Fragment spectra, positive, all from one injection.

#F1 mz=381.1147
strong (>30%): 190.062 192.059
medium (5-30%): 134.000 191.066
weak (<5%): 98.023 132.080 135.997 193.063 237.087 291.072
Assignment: Tentative composition C16H22NaO9+. This ion alone may not settle the call. Retention time: 179 s.

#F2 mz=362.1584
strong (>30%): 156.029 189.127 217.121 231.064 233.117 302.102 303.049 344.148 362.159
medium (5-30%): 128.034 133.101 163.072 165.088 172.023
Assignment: Ion C19H24NO6+, likely [M+H]+ of C19H23NO6; structure open. Confidence 0.93. Retention time: 209 s.
Assigned peaks: 362.159 = C19H24NO6+ (precursor); 344.148 = C19H22NO5+ (H2O lost); 302.102 = C16H16NO5+ (C3H8O lost); 233.117 = C14H17O3+ (C5H7NO3 lost); 231.064 = C13H11O4+ (C6H13NO2 lost); 217.121 = C14H17O2+ (C5H7NO4 lost); 189.127 = C13H17O+ (C6H7NO5 lost); 172.023 = C6H6NO5+ (C13H18O lost); 156.029 = C6H6NO4+; 133.101 = C10H13+; 128.034 = C5H6NO3+

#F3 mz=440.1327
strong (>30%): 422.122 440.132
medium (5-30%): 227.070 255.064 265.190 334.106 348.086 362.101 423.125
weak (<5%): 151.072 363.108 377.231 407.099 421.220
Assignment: Tentative composition C23H22NO8+. Confidence 0.65. Retention time: 217 s.
Assigned peaks: 440.132 = C23H22NO8+ (precursor); 422.122 = C23H20NO7+ (H2O lost); 362.101 = C21H16NO5+ (C2H6O3 lost); 348.086 = C20H14NO5+ (C3H8O3 lost); 334.106 = C20H16NO4+ (C3H6O4 lost); 255.064 = C15H11O4+ (C8H11NO4 lost); 227.070 = C14H11O3+

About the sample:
Organism: Alternaria
MS platform: Q Exactive
Preparation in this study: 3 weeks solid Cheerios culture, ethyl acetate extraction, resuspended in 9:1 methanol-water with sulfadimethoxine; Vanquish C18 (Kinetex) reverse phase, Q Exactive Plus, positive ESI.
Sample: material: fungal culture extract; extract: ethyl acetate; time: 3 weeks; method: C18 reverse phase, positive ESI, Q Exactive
Study: Chemical and Genetic Fungal Diversity
Tags: LCMS, ALTERNARIA
Repository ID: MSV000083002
